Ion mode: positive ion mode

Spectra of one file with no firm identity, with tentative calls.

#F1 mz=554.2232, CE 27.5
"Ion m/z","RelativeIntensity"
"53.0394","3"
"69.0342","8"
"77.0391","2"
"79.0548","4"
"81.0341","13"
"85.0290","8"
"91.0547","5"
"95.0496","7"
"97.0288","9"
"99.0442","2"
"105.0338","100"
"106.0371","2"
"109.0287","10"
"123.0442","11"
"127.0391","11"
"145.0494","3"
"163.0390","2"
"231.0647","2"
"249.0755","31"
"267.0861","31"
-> [M+NH4]+ of C26H32O12; a weak lead is O=C(OCC1OC(OCC2OC(OCc3ccccc3)C(O)C(O)C2O)C(O)C(O)C1O)c1ccccc1 or something close to it.
Assigned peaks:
69.0342 C4H5O+
79.0548 C6H7+
81.0341 C5H5O+
85.0290 C4H5O2+
91.0547 C7H7+
95.0496 C6H7O+
97.0288 C5H5O2+
105.0338 C7H5O+
109.0287 C6H5O2+
123.0442 C7H7O2+
127.0391 C6H7O3+
249.0755 C13H13O5+
267.0861 C13H15O6+
Chance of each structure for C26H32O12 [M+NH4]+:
O=C(OCC1OC(OCC2OC(OCc3ccccc3)C(O)C(O)C2O)C(O)C(O)C1O)c1ccccc1 21%
other 79%

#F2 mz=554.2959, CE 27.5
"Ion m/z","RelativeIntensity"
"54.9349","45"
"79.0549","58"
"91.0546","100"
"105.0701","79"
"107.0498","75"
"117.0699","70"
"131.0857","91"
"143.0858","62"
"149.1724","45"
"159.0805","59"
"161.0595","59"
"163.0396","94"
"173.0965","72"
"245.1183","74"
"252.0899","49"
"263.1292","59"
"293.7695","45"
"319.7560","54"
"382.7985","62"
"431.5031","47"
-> Tentative composition C28H44NO10+.
Assigned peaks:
79.0549 C6H7+
91.0546 C7H7+
105.0701 C8H9+
107.0498 C7H7O+
117.0699 C9H9+
131.0857 C10H11+
143.0858 C11H11+
159.0805 C11H11O+
161.0595 C10H9O2+
163.0396 C9H7O3+
173.0965 C12H13O+
245.1183 C15H17O3+

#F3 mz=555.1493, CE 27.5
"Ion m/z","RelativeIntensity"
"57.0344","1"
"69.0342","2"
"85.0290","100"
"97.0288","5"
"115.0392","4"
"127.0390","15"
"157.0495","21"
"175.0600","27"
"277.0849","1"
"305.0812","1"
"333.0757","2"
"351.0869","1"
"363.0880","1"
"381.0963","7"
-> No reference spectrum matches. Formula candidates: C28H27O12+ 0.90. Under C28H27O12+: fragments: 381.0963 C21H17O7+, 175.0600 C7H11O5+, 157.0495 C7H9O4+, 127.0390 C6H7O3+, 97.0288 C5H5O2+, 85.0290 C4H5O2+.

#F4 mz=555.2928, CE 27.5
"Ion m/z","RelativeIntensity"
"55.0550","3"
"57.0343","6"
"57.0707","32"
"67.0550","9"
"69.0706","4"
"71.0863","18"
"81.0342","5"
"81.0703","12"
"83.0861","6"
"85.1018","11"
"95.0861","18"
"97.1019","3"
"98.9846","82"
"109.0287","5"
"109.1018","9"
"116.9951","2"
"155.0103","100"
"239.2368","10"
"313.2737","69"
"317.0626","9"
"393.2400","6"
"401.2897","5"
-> Probably LPI 16:0, C25H49O12P, as [M+H-H2O]+.
Assigned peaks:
57.0343 C3H5O+
57.0707 C4H9+
67.0550 C5H7+
69.0706 C5H9+
71.0863 C5H11+
81.0342 C5H5O+
81.0703 C6H9+
83.0861 C6H11+
85.1018 C6H13+
95.0861 C7H11+
98.9846 H4O4P+
109.0287 C6H5O2+
109.1018 C8H13+
155.0103 C3H8O5P+
239.2368 C16H31O+
313.2737 C19H37O3+
317.0626 C9H18O10P+
393.2400 C19H38O6P+
401.2897 C22H41O6+

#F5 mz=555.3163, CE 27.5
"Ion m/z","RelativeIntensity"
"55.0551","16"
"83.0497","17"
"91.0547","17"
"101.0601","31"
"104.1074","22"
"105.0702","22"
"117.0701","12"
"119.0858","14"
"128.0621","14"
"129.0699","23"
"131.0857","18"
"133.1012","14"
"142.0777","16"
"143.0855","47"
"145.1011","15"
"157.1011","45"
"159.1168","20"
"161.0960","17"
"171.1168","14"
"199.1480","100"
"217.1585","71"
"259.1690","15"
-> Tentative composition C29H47O10+.
Assigned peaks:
55.0551 C4H7+
83.0497 C5H7O+
91.0547 C7H7+
101.0601 C5H9O2+
105.0702 C8H9+
117.0701 C9H9+
119.0858 C9H11+
128.0621 C10H8+•
129.0699 C10H9+
131.0857 C10H11+
133.1012 C10H13+
142.0777 C11H10+•
143.0855 C11H11+
145.1011 C11H13+
157.1011 C12H13+
159.1168 C12H15+
161.0960 C11H13O+
171.1168 C13H15+
199.1480 C15H19+
217.1585 C15H21O+
259.1690 C17H23O2+

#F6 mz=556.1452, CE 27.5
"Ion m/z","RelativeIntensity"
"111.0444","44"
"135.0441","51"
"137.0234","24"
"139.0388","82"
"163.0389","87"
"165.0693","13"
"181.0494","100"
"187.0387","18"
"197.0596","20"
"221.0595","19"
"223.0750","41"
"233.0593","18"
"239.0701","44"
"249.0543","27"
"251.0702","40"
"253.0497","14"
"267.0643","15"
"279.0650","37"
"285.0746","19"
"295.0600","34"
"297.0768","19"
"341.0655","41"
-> [M+NH4]+ of C27H22O12; probably O=C(O)C=Cc1ccc(O)c2c1C(C(=O)OC(Cc1ccc(O)c(O)c1)C(=O)O)C(c1ccc(O)c(O)c1)O2 or a near isomer.
Assigned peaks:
111.0444 C6H7O2+
135.0441 C8H7O2+
137.0234 C7H5O3+
139.0388 C7H7O3+
163.0389 C9H7O3+
165.0693 C13H9+
181.0494 C9H9O4+
187.0387 C11H7O3+
197.0596 C13H9O2+
221.0595 C15H9O2+
223.0750 C15H11O2+
233.0593 C16H9O2+
239.0701 C15H11O3+
249.0543 C16H9O3+
251.0702 C16H11O3+
253.0497 C15H9O4+
279.0650 C17H11O4+
295.0600 C17H11O5+
297.0768 C17H13O5+
341.0655 C18H13O7+
Chance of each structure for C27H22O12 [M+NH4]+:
Lithospermic acid, O=C(C=Cc1ccc(O)c2c1C(C(=O)O)C(c1ccc(O)c(O)c1)O2)OC(Cc1ccc(O)c(O)c1)C(=O)O 20%
O=C(O)C=Cc1ccc(O)c2c1C(C(=O)OC(Cc1ccc(O)c(O)c1)C(=O)O)C(c1ccc(O)c(O)c1)O2 7%
O=C(C=Cc1ccc2c(c1)OC(c1ccc(O)c(O)c1)C(C(=O)O)O2)OC(Cc1ccc(O)c(O)c1)C(=O)O 6%
O=C(O)C=Cc1cc(O)c2c(c1)C(C(=O)OC(Cc1ccc(O)c(O)c1)C(=O)O)C(c1ccc(O)c(O)c1)O2 4%
O=COC1c2c(C=CC(=O)OC(Cc3ccc(O)c(O)c3)C(=O)O)ccc(O)c2OC1c1ccc(O)c(O)c1 4%
other 59%

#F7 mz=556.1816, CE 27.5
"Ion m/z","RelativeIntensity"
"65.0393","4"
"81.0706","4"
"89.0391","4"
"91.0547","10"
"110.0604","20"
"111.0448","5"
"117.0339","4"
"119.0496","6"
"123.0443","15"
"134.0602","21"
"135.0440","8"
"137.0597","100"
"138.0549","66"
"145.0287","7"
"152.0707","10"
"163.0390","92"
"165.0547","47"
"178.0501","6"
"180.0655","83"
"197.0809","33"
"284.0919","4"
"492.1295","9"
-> Tentative composition C28H30NO11+.
Assigned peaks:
65.0393 C5H5+
81.0706 C6H9+
89.0391 C7H5+
91.0547 C7H7+
110.0604 C6H8NO+
111.0448 C6H7O2+
117.0339 C8H5O+
119.0496 C8H7O+
123.0443 C7H7O2+
134.0602 C8H8NO+
135.0440 C8H7O2+
137.0597 C8H9O2+
138.0549 C7H8NO2+
145.0287 C9H5O2+
152.0707 C8H10NO2+
163.0390 C9H7O3+
165.0547 C9H9O3+
178.0501 C9H8NO3+
180.0655 C9H10NO3+
197.0809 C10H13O4+
284.0919 C16H14NO4+
492.1295 C26H22NO9+ (C2H8O2 lost)

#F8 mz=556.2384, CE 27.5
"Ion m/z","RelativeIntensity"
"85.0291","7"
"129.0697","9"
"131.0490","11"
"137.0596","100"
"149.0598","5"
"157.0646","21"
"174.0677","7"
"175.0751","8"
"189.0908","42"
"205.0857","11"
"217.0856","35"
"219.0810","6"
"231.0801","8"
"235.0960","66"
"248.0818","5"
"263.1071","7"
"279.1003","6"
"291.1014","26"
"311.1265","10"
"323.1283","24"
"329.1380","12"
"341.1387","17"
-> [M+NH4]+ of C26H34O12; a weak lead is COc1cc(C2OCC(C(O)c3ccc(OC4OC(CO)C(O)C(O)C4O)c(OC)c3)C2CO)ccc1O or something close to it.
Assigned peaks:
85.0291 C4H5O2+
129.0697 C10H9+
131.0490 C9H7O+
137.0596 C8H9O2+
149.0598 C9H9O2+
157.0646 C11H9O+
175.0751 C11H11O2+
189.0908 C12H13O2+
205.0857 C12H13O3+
217.0856 C13H13O3+
219.0810 C16H11O+
231.0801 C17H11O+
235.0960 C13H15O4+
263.1071 C18H15O2+
291.1014 C19H15O3+
329.1380 C19H21O5+

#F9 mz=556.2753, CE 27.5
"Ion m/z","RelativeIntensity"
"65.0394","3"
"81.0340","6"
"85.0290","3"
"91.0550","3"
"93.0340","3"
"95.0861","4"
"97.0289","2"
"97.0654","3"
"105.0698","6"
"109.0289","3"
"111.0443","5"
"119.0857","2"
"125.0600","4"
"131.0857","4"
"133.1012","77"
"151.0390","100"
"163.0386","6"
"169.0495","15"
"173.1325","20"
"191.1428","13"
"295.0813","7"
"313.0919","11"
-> Tentative composition C27H42NO11+.
Assigned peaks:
81.0340 C5H5O+
105.0698 C8H9+
111.0443 C6H7O2+
133.1012 C10H13+
151.0390 C8H7O3+
163.0386 C9H7O3+
169.0495 C8H9O4+
173.1325 C13H17+
191.1428 C13H19O+
295.0813 C14H15O7+
313.0919 C14H17O8+
Chance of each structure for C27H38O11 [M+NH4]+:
CC(=O)C=CC1C(C)=CC(OC2OC(COC(C)=O)C(OC(C)=O)C(OC(C)=O)C2OC(C)=O)CC1(C)C 11%
other 89%

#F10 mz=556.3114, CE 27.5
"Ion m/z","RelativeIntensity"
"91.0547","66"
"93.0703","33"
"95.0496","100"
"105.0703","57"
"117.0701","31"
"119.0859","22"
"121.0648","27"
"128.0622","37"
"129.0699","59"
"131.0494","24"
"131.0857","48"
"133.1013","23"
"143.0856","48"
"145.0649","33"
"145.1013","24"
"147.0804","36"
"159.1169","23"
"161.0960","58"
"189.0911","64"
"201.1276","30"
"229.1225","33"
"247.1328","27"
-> C28H46NO10+; most likely C28H42O10 as [M+NH4]+. No structure assigned.
Assigned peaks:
91.0547 C7H7+
93.0703 C7H9+
95.0496 C6H7O+
105.0703 C8H9+
117.0701 C9H9+
119.0859 C9H11+
121.0648 C8H9O+
128.0622 C10H8+•
129.0699 C10H9+
131.0494 C9H7O+
131.0857 C10H11+
133.1013 C10H13+
143.0856 C11H11+
145.0649 C10H9O+
145.1013 C11H13+
147.0804 C10H11O+
159.1169 C12H15+
161.0960 C11H13O+
189.0911 C12H13O2+
201.1276 C14H17O+
229.1225 C15H17O2+
247.1328 C15H19O3+

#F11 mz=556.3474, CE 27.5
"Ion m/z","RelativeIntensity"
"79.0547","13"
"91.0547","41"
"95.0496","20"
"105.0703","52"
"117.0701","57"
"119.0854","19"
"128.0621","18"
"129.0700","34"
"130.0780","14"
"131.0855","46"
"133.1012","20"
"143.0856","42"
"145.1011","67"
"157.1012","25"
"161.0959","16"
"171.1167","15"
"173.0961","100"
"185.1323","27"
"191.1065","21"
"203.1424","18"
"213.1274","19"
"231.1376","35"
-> Tentative composition C29H50NO9+.
Assigned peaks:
79.0547 C6H7+
91.0547 C7H7+
95.0496 C6H7O+
105.0703 C8H9+
117.0701 C9H9+
119.0854 C9H11+
128.0621 C10H8+•
129.0700 C10H9+
130.0780 C10H10+•
131.0855 C10H11+
133.1012 C10H13+
143.0856 C11H11+
145.1011 C11H13+
157.1012 C12H13+
161.0959 C11H13O+
171.1167 C13H15+
173.0961 C12H13O+
185.1323 C14H17+
191.1065 C12H15O2+
203.1424 C14H19O+
213.1274 C15H17O+
231.1376 C15H19O2+

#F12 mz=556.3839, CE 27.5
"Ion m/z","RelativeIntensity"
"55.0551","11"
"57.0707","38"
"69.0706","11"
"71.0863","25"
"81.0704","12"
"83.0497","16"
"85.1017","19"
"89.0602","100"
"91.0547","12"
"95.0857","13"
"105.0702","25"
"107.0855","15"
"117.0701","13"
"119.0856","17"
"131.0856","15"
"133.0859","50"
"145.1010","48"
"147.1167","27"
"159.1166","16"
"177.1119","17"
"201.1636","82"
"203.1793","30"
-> C30H54NO8+; most likely C30H50O8 as [M+NH4]+. No structure assigned.
Assigned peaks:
55.0551 C4H7+
57.0707 C4H9+
69.0706 C5H9+
71.0863 C5H11+
81.0704 C6H9+
83.0497 C5H7O+
85.1017 C6H13+
91.0547 C7H7+
95.0857 C7H11+
105.0702 C8H9+
107.0855 C8H11+
117.0701 C9H9+
119.0856 C9H11+
131.0856 C10H11+
145.1010 C11H13+
147.1167 C11H15+
159.1166 C12H15+
201.1636 C15H21+
203.1793 C15H23+

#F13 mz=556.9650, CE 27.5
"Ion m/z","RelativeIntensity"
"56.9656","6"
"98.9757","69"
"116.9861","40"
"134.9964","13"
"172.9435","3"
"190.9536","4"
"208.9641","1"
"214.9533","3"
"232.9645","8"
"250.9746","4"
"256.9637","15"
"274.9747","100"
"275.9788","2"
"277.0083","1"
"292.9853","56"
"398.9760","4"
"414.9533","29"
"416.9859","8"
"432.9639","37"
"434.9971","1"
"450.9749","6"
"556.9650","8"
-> Reads as inorganic or metal-containing ion.

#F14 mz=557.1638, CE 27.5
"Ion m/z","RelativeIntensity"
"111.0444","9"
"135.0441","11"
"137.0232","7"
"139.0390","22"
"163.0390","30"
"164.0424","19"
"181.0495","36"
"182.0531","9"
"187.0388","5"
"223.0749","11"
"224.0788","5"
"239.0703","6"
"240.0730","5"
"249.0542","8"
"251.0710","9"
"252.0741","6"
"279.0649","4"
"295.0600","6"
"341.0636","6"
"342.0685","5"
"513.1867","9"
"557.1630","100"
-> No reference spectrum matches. Formula: undetermined. Small ions: 139.0390 C7H7O3+, 111.0444 C6H7O2+.

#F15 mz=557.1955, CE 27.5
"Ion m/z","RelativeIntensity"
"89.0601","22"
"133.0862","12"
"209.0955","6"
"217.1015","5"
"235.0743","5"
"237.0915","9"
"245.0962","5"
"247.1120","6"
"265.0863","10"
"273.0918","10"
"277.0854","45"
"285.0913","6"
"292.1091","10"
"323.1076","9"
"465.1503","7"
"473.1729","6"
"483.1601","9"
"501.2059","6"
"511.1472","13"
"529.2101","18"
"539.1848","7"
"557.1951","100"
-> [M+H]+ of C36H28O6, probably C=C1CCCc2c(ccc3c2C(=O)C(=O)c2c(C)coc2-3)C(C)=CCCc2c1ccc1c2C(=O)C(=O)c2c(C)coc2-1.
Assigned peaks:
209.0955 C15H13O+
217.1015 C17H13+
237.0915 C16H13O2+
245.0962 C18H13O+
247.1120 C18H15O+
265.0863 C17H13O3+
273.0918 C19H13O2+
277.0854 C18H13O3+
285.0913 C20H13O2+
292.1091 C19H16O3+•
323.1076 C23H15O2+
465.1503 C33H21O3+ (C3H8O3 lost)
483.1601 C33H23O4+ (C3H6O2 lost)
501.2059 C34H29O4+ (C2O2 lost)
539.1848 C36H27O5+ (H2O lost)
557.1951 C36H29O6+ (precursor)
Chance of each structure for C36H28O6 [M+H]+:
C=C1CCCc2c(ccc3c2C(=O)C(=O)c2c(C)coc2-3)C(C)=CCCc2c1ccc1c2C(=O)C(=O)c2c(C)coc2-1 72%
other 28%

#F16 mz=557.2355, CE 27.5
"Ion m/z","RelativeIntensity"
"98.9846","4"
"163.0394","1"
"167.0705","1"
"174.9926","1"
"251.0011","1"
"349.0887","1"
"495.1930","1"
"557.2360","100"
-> Tentative composition C28H38NaO10+.
Assigned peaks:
163.0394 C9H7O3+
167.0705 C9H11O3+
251.0011 C5H8NaO10+
349.0887 C15H18NaO8+
557.2360 C28H38NaO10+ (precursor)

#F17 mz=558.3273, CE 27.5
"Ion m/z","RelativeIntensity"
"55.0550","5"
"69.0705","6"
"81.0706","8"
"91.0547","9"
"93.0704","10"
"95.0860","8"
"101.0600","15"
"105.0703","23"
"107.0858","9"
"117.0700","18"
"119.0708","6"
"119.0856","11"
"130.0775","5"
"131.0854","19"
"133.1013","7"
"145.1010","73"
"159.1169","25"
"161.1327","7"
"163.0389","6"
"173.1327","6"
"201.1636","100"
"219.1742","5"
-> Tentative composition C28H48NO10+. Class: Prenol lipids.
Assigned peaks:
55.0550 C4H7+
69.0705 C5H9+
81.0706 C6H9+
91.0547 C7H7+
93.0704 C7H9+
95.0860 C7H11+
101.0600 C5H9O2+
105.0703 C8H9+
107.0858 C8H11+
117.0700 C9H9+
119.0708 C5H11O3+
119.0856 C9H11+
131.0854 C10H11+
133.1013 C10H13+
145.1010 C11H13+
159.1169 C12H15+
161.1327 C12H17+
163.0389 C9H7O3+
173.1327 C13H17+
201.1636 C15H21+
219.1742 C15H23O+

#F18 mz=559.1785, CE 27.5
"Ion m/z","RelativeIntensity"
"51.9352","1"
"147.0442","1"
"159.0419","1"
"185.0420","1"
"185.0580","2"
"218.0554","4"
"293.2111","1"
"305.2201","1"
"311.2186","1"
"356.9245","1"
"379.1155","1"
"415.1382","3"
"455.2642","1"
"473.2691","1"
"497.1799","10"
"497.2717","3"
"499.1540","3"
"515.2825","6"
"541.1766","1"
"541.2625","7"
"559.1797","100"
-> Tentative composition C26H32NaO12+.

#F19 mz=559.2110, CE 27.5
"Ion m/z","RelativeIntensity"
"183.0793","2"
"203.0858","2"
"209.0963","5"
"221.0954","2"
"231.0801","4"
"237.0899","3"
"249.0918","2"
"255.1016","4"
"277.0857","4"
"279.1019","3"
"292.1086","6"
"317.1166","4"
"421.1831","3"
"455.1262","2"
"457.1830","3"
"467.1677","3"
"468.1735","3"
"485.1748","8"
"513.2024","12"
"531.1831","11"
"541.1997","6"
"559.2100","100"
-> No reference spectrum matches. Formula: undetermined.

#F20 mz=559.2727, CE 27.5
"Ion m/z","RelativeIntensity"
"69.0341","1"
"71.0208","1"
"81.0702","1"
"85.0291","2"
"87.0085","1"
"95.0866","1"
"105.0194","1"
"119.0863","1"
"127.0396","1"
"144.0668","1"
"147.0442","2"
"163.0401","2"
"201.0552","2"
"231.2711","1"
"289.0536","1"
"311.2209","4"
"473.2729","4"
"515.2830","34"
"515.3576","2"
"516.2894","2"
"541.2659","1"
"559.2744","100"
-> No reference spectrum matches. Formula: undetermined. Precursor loses CO2 to 515.2830, C3H2O3 to 473.2729. Small ions: 85.0291 C4H5O2+.

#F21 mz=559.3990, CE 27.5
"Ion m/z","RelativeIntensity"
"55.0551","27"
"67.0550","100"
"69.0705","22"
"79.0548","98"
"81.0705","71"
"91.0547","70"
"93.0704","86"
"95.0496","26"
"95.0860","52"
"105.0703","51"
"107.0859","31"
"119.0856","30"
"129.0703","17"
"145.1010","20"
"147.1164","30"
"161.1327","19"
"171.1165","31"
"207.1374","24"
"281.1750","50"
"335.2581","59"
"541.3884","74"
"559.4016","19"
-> Tentative composition C34H55O6+.
Assigned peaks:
55.0551 C4H7+
67.0550 C5H7+
69.0705 C5H9+
79.0548 C6H7+
81.0705 C6H9+
91.0547 C7H7+
93.0704 C7H9+
95.0496 C6H7O+
95.0860 C7H11+
105.0703 C8H9+
107.0859 C8H11+
119.0856 C9H11+
129.0703 C10H9+
145.1010 C11H13+
147.1164 C11H15+
161.1327 C12H17+
171.1165 C13H15+
207.1374 C13H19O2+
281.1750 C16H25O4+
335.2581 C21H35O3+
541.3884 C34H53O5+ (H2O lost)
559.4016 C34H55O6+ (precursor)

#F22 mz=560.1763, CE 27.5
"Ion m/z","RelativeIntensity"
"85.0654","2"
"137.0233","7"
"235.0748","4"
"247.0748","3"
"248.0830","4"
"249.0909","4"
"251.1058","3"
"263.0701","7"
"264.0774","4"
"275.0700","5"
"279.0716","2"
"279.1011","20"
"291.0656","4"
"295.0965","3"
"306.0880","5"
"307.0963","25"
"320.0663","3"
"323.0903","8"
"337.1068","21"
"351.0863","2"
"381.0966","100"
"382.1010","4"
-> C27H30NO12+; most likely C27H26O12 as [M+NH4]+. No structure assigned.
Assigned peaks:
137.0233 C7H5O3+
263.0701 C17H11O3+
275.0700 C18H11O3+
279.1011 C18H15O3+
291.0656 C18H11O4+
307.0963 C19H15O4+
337.1068 C20H17O5+
381.0966 C21H17O7+
